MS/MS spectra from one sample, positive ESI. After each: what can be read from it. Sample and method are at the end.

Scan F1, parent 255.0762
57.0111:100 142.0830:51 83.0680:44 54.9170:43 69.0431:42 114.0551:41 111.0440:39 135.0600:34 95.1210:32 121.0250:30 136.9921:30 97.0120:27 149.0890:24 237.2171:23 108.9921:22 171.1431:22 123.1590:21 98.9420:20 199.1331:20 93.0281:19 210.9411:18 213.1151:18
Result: Not annotated. Retention time: 224 s.

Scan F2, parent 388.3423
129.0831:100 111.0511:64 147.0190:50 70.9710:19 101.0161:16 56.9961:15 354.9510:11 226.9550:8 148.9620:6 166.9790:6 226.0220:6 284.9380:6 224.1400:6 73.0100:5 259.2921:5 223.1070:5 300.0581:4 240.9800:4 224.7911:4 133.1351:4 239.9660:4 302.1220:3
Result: Ion formula probably C22H46NO4+. A better scan would help confirm this. Some main peaks are unassigned, so the spectrum may be mixed. Retention time: 224 s.

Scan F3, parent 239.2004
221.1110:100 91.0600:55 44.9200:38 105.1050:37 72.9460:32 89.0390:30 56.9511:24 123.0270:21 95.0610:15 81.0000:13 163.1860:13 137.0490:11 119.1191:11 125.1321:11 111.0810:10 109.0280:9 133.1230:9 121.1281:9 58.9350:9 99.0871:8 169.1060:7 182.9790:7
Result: Ion formula probably C15H27O2+. This ion alone may not settle the call. Some main peaks are unassigned, so the spectrum may be mixed. Retention time: 224 s.

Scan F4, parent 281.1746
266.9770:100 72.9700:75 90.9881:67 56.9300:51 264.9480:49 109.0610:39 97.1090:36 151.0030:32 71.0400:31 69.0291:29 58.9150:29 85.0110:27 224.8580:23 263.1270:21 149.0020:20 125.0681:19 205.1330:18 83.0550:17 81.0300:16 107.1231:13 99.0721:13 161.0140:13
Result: Ion formula probably C16H25O4+. Some main peaks are unassigned, so the spectrum may be mixed. Retention time: 224 s.

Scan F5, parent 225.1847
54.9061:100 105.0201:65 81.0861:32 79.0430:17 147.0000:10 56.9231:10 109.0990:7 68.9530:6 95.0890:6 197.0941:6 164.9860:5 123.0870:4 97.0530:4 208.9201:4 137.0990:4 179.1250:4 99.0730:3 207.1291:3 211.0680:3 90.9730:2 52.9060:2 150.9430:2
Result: Composition C14H25O2+; not identified further. A better scan would help confirm this. Retention time: 226 s.

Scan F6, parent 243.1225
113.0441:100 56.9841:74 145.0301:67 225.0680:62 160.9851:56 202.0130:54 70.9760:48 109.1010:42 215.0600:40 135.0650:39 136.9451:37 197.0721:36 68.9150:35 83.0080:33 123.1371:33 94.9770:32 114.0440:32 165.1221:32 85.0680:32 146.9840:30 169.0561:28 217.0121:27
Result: Not annotated. Retention time: 227 s.

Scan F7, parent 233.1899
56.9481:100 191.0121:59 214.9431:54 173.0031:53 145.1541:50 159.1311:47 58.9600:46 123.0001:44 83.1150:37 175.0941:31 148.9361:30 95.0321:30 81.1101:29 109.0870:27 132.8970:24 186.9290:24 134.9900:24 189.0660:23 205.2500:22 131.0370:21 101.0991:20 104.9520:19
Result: Ion formula probably C16H25O+. Some main peaks are unassigned, so the spectrum may be mixed. Retention time: 227 s.

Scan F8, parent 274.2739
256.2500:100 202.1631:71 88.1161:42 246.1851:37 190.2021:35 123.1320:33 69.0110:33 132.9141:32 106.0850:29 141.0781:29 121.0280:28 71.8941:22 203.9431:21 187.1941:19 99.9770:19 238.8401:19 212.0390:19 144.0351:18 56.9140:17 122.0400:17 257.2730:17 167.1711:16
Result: Ion formula probably C16H36NO2+. Some main peaks are unassigned, so the spectrum may be mixed. Retention time: 227 s.

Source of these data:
Species: Homo sapiens
MS platform: Orbitrap Eclipse
Run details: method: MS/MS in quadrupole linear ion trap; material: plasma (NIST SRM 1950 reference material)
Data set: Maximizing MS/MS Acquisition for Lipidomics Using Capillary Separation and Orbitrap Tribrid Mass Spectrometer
Tags: lipidomics, nanoLC, tribrid instrument
Accession: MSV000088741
